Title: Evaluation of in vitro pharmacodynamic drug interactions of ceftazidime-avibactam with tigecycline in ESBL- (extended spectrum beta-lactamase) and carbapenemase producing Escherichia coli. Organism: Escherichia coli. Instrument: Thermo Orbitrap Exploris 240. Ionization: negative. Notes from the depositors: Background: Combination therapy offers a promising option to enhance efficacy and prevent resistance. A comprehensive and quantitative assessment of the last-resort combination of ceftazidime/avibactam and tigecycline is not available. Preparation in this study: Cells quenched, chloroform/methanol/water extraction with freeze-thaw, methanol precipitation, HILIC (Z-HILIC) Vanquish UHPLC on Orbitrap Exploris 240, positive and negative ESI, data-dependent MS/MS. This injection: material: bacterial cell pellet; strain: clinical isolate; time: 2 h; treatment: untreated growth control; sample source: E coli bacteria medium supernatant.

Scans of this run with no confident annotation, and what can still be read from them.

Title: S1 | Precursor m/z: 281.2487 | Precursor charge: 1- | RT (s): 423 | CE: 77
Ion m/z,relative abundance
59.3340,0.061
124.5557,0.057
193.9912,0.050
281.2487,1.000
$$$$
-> Composition C18H33O2-; not identified further. This scan alone may not settle the call.

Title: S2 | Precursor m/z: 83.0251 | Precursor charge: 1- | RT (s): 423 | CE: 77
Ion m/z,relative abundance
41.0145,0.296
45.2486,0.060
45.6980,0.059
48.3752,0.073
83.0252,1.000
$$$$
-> Ion C3H3N2O-, likely [M-H]- of C3H4N2O; structure open. This scan alone may not settle the call.
Structure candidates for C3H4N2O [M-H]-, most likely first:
- N-cyanoacetamide, CC(=O)NC#N 43%
- other 57%

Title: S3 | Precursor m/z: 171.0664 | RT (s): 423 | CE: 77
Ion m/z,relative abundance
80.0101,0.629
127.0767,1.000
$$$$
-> Ion C8H11O4-, likely [M-H]- of C8H12O4; structure open. This scan alone may not settle the call. The spectrum may be mixed.
Fragment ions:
- 127.0767: C7H11O2-
Structure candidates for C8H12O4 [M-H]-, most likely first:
- 1,4-Cyclohexanedicarboxylic acid, O=C(O)C1CCC(C(=O)O)CC1 27%
- other 73%

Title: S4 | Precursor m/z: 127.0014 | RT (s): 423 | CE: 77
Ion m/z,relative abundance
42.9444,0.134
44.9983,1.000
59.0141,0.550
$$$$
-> Likely salt cluster ion: C3H4O4Na-. This scan alone may not settle the call.

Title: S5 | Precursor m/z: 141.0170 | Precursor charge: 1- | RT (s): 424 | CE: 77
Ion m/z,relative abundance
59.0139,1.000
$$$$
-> Best ion formula, uncertain: C4H6NaO4-. Another ion of the same compound would help confirm this.
Fragment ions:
- 59.0139: C2H3O2-

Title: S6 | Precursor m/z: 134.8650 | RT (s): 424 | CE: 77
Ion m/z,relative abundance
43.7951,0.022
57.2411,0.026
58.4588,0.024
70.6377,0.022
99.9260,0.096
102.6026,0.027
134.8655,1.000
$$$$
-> Likely inorganic or metal-containing ion. This scan alone may not settle the call. The spectrum may be mixed.

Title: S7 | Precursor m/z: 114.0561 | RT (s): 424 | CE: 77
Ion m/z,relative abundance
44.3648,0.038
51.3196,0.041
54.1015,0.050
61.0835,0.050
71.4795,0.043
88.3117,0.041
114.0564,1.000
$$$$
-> Composition C5H8NO2-; not identified further. This scan alone may not settle the call.

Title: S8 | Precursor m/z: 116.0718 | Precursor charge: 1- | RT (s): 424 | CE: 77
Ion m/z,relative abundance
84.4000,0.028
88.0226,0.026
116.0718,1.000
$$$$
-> Composition C5H10NO2-; not identified further. This scan alone may not settle the call.

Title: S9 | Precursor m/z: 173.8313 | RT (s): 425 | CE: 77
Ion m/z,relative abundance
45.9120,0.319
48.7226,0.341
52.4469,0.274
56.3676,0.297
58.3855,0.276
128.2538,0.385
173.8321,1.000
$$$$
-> Likely inorganic or metal-containing ion. This scan alone may not settle the call.

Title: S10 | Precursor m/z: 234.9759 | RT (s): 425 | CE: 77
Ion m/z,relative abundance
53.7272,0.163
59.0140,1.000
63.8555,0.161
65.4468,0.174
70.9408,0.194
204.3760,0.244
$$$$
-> Likely inorganic or metal-containing ion. This scan alone may not settle the call.

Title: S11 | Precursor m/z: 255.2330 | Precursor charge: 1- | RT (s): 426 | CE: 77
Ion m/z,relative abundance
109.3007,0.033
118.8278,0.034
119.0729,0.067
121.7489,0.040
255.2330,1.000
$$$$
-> Composition C16H31O2-; not identified further. This scan alone may not settle the call.

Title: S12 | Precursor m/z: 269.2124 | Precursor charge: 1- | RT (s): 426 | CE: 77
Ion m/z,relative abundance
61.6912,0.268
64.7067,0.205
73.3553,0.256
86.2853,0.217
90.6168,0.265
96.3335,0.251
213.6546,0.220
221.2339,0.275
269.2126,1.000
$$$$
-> Best ion formula, uncertain: C16H29O3-. This scan alone may not settle the call. Much of the strong signal is not assigned to this ion.

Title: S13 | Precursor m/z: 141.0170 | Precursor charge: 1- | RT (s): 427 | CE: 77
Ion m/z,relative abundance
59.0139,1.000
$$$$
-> Best ion formula, uncertain: C4H6NaO4-. Another ion of the same compound would help confirm this.
Fragment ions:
- 59.0139: C2H3O2-

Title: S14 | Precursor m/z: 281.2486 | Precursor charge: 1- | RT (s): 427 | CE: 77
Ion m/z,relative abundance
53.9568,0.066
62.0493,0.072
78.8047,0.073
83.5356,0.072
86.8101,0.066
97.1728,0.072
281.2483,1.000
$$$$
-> Composition C18H33O2-; not identified further. This scan alone may not settle the call.

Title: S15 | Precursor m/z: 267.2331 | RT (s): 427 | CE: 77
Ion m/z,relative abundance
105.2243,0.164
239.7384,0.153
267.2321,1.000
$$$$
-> Best ion formula, uncertain: C17H31O2-. This scan alone may not settle the call.

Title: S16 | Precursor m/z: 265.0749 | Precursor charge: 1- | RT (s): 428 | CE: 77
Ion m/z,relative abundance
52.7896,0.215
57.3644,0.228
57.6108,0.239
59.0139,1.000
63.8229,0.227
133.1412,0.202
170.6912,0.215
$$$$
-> Composition C10H17O6S-; not identified further. This scan alone may not settle the call. Much of the strong signal is not assigned to this ion.

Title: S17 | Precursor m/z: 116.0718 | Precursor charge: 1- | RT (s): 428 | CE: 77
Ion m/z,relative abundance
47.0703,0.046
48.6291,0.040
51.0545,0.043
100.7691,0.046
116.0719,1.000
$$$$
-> Composition C5H10NO2-; not identified further. This scan alone may not settle the call.

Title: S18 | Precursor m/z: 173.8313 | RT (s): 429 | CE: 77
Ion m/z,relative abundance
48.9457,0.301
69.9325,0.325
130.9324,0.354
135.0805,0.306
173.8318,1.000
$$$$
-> Likely inorganic or metal-containing ion.

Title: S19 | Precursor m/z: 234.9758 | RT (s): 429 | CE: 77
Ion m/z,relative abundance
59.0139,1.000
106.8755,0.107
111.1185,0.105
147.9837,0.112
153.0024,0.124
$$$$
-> Likely inorganic or metal-containing ion. This scan alone may not settle the call.

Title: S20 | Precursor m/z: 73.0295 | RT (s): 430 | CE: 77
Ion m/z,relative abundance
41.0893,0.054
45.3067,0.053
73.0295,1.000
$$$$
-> Composition C3H5O2-; not identified further. This scan alone may not settle the call.

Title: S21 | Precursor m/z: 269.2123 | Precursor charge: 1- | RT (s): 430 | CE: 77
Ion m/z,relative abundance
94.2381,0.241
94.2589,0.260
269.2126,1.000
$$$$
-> Composition C16H29O3-; not identified further. Possibly formed in the source.

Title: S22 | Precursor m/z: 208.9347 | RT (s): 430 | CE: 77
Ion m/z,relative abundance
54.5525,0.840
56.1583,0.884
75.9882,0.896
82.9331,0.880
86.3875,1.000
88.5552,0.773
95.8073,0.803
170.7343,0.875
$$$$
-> Likely inorganic or metal-containing ion. This scan alone may not settle the call.
